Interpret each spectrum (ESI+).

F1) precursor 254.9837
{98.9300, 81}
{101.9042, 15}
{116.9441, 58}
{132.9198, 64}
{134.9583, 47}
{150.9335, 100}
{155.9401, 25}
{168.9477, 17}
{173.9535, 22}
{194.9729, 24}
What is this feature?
Likely inorganic or metal-containing ion. (p = 0.80). RT 0.2 min.

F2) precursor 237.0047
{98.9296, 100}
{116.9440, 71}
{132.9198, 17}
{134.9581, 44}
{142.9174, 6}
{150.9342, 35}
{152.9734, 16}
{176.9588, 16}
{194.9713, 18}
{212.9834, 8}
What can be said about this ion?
Likely inorganic or metal-containing ion. (p = 0.80). RT 0.2 min.

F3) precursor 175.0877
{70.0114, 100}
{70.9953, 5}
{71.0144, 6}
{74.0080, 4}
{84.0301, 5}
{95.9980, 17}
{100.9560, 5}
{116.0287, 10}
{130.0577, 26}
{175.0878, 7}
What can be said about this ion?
Likely inorganic or metal-containing ion. A better scan would help confirm this. (p = 0.73). RT 0.3 min.

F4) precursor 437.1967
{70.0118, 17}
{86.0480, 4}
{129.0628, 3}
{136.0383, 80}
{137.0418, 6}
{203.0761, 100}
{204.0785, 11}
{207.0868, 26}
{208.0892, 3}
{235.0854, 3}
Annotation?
Formula candidates: C18H33N2O8S+, score 0.09. RT 0.7 min.

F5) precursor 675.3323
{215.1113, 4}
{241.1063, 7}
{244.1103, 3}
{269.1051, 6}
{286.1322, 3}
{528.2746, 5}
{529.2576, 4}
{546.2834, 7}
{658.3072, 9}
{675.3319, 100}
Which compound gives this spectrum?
Unassigned. RT 0.8 min.

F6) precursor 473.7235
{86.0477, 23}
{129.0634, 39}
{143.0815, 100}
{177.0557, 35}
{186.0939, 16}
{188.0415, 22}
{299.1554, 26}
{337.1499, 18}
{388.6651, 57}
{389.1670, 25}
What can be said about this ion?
By mass alone: 143.0815 C6H11N2O2+. RT 0.8 min.

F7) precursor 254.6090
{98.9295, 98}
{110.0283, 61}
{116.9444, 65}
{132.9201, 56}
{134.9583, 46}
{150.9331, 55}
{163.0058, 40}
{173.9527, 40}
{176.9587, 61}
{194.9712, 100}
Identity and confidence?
Likely inorganic or metal-containing ion. (p = 0.80). RT 0.9 min.

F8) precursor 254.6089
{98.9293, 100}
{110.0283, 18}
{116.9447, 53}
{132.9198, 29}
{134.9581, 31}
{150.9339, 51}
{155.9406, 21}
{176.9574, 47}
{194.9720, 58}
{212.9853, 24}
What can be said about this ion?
Likely inorganic or metal-containing ion. (p = 0.80). RT 1.0 min.

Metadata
Acquired on: impact HD
Run type: medium control
Medium: diluted BHI
Treatment: coffee extract
Setting: anaerobic
Time: 48 h
Extract: 50% methanol-water
Data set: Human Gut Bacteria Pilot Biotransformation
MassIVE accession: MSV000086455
